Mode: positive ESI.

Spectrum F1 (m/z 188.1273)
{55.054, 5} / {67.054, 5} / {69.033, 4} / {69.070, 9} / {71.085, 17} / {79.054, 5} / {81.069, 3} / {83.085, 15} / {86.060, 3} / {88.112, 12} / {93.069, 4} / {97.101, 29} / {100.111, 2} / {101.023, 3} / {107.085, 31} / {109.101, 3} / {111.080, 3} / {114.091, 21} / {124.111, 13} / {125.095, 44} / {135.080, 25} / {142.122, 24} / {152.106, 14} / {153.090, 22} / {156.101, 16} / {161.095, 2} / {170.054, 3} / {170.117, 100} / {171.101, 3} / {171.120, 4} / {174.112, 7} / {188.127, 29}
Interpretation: [M+H]+ of C9H17NO3; best candidate, uncertain: 9-amino-9-oxononanoic acid, NC(=O)CCCCCCCC(=O)O. (p = 0.51). RT = 5.2 min.
Peak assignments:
  188.127 C9H18NO3+ (precursor)
  174.112 C8H16NO3+ loss of CH2
  170.117 C9H16NO2+ loss of H2O
  156.101 C8H14NO2+ loss of CH4O
  153.090 C9H13O2+ loss of H2O + NH3
  152.106 C9H14NO+ loss of 2 H2O
  142.122 C8H16NO+ loss of CH2O2
  135.080 C9H11O+ loss of 2 H2O + NH3
  125.095 C8H13O+ loss of CH5NO2
  124.111 C8H14N+ loss of CH2O2 + H2O
  114.091 C6H12NO+ loss of C3H6O2
  107.085 C8H11+ loss of CH7NO3
  97.101 C7H13+ loss of C2H5NO3
  93.069 C7H9+ loss of C2H9NO3
  88.112 C5H14N+
  83.085 C6H11+
  79.054 C6H7+
  71.085 C5H11+
  69.070 C5H9+
  67.054 C5H7+
  55.054 C4H7+
Chance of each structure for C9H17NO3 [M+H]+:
  9-amino-9-oxononanoic acid, NC(=O)CCCCCCCC(=O)O, p=0.51
  8-amino-7-oxononanoic acid, CC(N)C(=O)CCCCCC(=O)O, p=0.07
  8-amino-2-methyl-8-oxooctanoic acid, CC(CCCCCC(N)=O)C(=O)O, p=0.05
  not listed, p=0.37

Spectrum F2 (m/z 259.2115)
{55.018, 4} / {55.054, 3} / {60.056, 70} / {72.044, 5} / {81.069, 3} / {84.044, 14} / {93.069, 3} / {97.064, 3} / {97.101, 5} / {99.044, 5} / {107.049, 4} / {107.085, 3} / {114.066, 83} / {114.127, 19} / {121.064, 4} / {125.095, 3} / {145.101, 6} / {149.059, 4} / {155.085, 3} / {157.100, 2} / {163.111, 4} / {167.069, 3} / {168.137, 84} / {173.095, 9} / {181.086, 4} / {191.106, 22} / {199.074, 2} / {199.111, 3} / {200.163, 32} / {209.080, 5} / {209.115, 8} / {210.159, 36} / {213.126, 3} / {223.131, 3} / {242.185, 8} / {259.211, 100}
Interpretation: Ion formula probably C12H27N4O2+. A better scan would help confirm this. (p = 0.85). RT = 5.1 min.
Peak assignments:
  259.211 C12H27N4O2+ (precursor)
  242.185 C12H24N3O2+ loss of NH3
  210.159 C11H20N3O+ loss of CH7NO
  200.163 C11H22NO2+ loss of CH5N3
  168.137 C10H18NO+ loss of C2H9N3O
  121.064 C8H9O+
  114.127 C7H16N+
  114.066 C4H8N3O+
  107.049 C7H7O+
  99.044 C5H7O2+
  97.101 C7H13+
  84.044 C4H6NO+
  72.044 C3H6NO+
  55.018 C3H3O+

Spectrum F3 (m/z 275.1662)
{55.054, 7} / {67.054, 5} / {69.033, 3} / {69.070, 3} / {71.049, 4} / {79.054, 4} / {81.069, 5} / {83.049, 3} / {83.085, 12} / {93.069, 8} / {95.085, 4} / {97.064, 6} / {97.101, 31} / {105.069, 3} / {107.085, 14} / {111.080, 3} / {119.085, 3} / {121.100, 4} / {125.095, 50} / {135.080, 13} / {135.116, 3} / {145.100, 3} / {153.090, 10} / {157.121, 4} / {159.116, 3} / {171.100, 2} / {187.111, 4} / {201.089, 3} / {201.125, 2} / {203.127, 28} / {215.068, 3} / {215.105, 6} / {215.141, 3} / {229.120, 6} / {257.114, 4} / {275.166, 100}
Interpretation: Small ions: 157.121 C9H17O2+, 125.095 C8H13O+, 111.080 C7H11O+, 97.101 C7H13+, 97.064 C6H9O+, 95.085 C7H11+, 83.085 C6H11+, 83.049 C5H7O+, 81.069 C6H9+, 71.049 C4H7O+, 69.070 C5H9+, 69.033 C4H5O+, 67.054 C5H7+, 55.054 C4H7+. RT = 5.2 min

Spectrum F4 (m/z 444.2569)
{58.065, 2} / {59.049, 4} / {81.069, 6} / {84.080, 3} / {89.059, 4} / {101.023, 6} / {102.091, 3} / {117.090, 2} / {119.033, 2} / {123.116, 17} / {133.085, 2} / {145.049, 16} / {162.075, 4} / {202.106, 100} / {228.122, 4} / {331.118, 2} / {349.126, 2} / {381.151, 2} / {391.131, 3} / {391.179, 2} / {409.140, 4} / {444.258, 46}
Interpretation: Formula candidates: C22H38NO8+ 0.67. Assuming C22H38NO8+: assigned ions: 228.122 C11H18NO4+, 202.106 C9H16NO4+, 162.075 C6H12NO4+, 145.049 C6H9O4+, 123.116 C9H15+, 101.023 C4H5O3+, 81.069 C6H9+, 59.049 C3H7O+. RT = 5.2 min

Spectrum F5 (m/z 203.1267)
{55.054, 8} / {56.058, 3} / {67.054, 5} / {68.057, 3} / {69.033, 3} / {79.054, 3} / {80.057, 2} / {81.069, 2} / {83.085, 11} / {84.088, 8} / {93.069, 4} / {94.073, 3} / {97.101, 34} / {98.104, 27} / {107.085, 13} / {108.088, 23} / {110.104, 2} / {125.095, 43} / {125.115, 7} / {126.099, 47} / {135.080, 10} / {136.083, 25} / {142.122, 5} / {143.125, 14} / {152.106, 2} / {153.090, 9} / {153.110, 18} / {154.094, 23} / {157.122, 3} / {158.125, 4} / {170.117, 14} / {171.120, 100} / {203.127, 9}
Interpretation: Composition C10H19O4+; not identified further. Some main peaks are unassigned, so the spectrum may be mixed. RT = 5.3 min

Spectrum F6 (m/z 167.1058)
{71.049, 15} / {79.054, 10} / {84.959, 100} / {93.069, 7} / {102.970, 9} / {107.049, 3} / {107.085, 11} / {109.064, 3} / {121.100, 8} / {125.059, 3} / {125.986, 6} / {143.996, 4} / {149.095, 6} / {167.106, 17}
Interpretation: Composition C10H15O2+; not identified further. Some main peaks are unassigned, so the spectrum may be mixed. RT = 5.2 min

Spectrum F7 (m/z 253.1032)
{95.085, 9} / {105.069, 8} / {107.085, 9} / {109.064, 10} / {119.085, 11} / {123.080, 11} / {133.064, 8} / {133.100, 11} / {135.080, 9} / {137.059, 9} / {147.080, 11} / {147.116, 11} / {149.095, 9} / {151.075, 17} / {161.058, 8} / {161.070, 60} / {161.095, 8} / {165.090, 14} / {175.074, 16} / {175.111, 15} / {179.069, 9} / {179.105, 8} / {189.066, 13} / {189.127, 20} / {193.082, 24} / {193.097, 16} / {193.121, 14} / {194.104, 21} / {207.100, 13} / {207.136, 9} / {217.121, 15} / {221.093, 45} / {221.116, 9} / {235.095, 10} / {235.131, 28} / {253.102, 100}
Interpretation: Ion formula probably C11H18NaO5+. A better scan would help confirm this. RT = 5.2 min

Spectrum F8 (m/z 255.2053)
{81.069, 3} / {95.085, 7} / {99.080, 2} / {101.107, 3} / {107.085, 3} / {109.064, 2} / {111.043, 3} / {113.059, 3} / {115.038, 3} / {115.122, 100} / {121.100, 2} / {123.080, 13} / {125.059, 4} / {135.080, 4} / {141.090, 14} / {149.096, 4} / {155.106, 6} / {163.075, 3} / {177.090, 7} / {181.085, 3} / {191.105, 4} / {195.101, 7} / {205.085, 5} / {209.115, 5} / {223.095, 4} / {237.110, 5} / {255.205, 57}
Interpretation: Ion formula probably C14H27N2O2+. (p = 0.79). RT = 5.1 min.
Peak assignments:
  255.205 C14H27N2O2+ (precursor)
  155.106 C9H15O2+
  141.090 C8H13O2+
  125.059 C7H9O2+
  123.080 C8H11O+
  115.122 C6H15N2+
  95.085 C7H11+

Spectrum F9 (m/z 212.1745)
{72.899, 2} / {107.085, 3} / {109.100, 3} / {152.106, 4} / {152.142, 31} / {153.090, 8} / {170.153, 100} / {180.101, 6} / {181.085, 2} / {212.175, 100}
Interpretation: Likely formula C11H21N3O ([M+H]+, ion C11H22N3O+). (p = 0.79). RT = 5.1 min.
Peak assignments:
  212.175 C11H22N3O+ (precursor)
  170.153 C10H20NO+ loss of CH2N2
  152.142 C10H18N+ loss of CH4N2O
  152.106 C9H14NO+ loss of C2H8N2

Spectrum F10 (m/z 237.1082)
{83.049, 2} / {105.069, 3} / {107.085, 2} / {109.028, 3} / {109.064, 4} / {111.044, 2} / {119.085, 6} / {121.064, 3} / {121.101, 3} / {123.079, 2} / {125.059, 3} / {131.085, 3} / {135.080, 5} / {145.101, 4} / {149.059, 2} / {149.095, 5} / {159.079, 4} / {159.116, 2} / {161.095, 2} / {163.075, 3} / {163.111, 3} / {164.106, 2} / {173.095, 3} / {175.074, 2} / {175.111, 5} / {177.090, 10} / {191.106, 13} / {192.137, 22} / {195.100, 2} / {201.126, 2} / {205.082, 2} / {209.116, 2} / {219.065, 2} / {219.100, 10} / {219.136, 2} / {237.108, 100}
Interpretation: Likely formula C11H18O4 ([M+Na]+, ion C11H18NaO4+). This ion alone may not settle the call. (p = 0.88). RT = 5.2 min.
Peak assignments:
  237.108 C11H18NaO4+ (precursor)
  205.082 C10H14NaO3+ loss of CH4O
  195.100 C11H15O3+ loss of H3NaO
  177.090 C11H13O2+ loss of H5NaO2
  163.111 C11H15O+ loss of H3NaO3
  163.075 C10H11O2+ loss of CH7NaO2
  161.095 C11H13O+ loss of H5NaO3
  159.079 C11H11O+ loss of H7NaO3
  149.095 C10H13O+ loss of CH5NaO3
  149.059 C9H9O2+ loss of C2H9NaO2
  145.101 C11H13+ loss of H5NaO4
  135.080 C9H11O+
  131.085 C10H11+
  125.059 C7H9O2+
  123.079 C8H11O+
  121.101 C9H13+
  121.064 C8H9O+
  119.085 C9H11+
  111.044 C6H7O2+
  109.064 C7H9O+
  109.028 C6H5O2+
  107.085 C8H11+
  105.069 C8H9+
  83.049 C5H7O+

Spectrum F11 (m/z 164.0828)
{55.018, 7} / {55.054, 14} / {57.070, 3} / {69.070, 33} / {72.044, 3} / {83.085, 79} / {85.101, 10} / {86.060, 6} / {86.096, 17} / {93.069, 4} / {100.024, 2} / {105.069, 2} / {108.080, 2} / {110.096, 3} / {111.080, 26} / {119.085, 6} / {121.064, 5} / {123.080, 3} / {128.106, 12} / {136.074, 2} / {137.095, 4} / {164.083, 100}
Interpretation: Losses from the precursor: HCl to 128.106. Small ions: 128.106 C7H14NO+, 121.064 C8H9O+, 119.085 C9H11+, 111.080 C7H11O+, 93.069 C7H9+, 86.096 C5H12N+, 86.060 C4H8NO+, 85.101 C6H13+, 83.085 C6H11+, 69.070 C5H9+, 55.054 C4H7+, 55.018 C3H3O+. Often a marker: 86.096 (leucine or isoleucine immonium); isomers are possible. RT = 5.2 min

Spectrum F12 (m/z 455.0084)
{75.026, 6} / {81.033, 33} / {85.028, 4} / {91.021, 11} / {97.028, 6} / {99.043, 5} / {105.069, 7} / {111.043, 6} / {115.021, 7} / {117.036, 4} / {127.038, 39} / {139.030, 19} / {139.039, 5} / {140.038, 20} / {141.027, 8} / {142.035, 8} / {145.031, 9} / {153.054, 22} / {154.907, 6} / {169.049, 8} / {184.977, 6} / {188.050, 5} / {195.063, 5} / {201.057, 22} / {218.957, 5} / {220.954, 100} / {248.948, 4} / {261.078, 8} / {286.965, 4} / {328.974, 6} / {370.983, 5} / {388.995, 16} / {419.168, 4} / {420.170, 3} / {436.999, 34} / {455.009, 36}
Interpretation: Losses from the precursor: H2O to 436.999. Small ions: 169.049 C8H9O4+, 153.054 C8H9O3+, 127.038 C6H7O3+, 111.043 C6H7O2+, 105.069 C8H9+, 99.043 C5H7O2+, 97.028 C5H5O2+, 81.033 C5H5O+. RT = 5.1 min

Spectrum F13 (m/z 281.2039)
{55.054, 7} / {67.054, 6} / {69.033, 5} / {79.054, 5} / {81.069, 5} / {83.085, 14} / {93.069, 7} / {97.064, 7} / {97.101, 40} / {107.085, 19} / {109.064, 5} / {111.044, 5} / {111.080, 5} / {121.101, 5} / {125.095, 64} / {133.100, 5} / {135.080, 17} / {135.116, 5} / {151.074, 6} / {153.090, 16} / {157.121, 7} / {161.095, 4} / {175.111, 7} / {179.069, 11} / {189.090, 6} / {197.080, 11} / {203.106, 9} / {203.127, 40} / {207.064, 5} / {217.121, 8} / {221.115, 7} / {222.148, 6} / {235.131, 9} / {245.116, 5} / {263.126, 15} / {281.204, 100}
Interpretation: Small ions: 135.116 C10H15+, 133.100 C10H13+, 121.101 C9H13+, 107.085 C8H11+, 97.101 C7H13+, 93.069 C7H9+, 83.085 C6H11+, 81.069 C6H9+, 79.054 C6H7+, 69.033 C4H5O+, 67.054 C5H7+, 55.054 C4H7+. RT = 5.2 min

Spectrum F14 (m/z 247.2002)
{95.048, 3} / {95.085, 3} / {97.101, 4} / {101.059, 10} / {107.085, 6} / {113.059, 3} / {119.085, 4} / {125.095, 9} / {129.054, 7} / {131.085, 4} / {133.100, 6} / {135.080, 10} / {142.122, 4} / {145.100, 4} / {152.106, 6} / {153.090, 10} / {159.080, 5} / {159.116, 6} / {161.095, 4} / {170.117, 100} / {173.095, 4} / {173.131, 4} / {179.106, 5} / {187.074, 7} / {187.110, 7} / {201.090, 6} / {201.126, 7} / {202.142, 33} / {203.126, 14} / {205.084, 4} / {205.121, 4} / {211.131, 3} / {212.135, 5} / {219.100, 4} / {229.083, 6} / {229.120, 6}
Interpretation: Ion formula probably C12H27N2O3+. This ion alone may not settle the call. (p = 0.53). RT = 5.3 min.
Peak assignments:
  202.142 C10H20NO3+ loss of C2H7N
  170.117 C9H16NO2+ loss of C3H11NO
  152.106 C9H14NO+ loss of C3H13NO2
  135.080 C9H11O+
  133.100 C10H13+
  131.085 C10H11+
  129.054 C6H9O3+
  125.095 C8H13O+
  119.085 C9H11+
  107.085 C8H11+
  101.059 C5H9O2+

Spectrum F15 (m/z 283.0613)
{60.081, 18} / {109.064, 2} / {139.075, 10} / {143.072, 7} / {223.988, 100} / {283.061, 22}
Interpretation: Ion formula probably C13H18BrN2+. The selected precursor is its M+2 isotope peak. RT = 5.1 min

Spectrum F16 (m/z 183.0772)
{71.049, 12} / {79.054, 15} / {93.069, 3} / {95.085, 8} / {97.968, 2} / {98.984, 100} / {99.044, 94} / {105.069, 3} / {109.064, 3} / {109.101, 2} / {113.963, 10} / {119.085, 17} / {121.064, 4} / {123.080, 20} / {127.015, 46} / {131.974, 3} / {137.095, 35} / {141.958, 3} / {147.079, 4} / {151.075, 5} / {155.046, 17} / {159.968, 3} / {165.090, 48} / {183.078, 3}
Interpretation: [M+H]+ of C6H15O4P; a weak lead is Triethyl phosphate, CCOP(=O)(OCC)OCC or something close to it. RT = 5.2 min

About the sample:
Source given for the study: environmental samples
Preparation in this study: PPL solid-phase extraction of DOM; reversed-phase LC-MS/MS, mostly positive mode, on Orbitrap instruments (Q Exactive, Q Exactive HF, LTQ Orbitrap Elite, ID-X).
Sample: material: algae extract 45% in marine DOM; method: laboratory 30; extract: PPL solid-phase extraction
Title: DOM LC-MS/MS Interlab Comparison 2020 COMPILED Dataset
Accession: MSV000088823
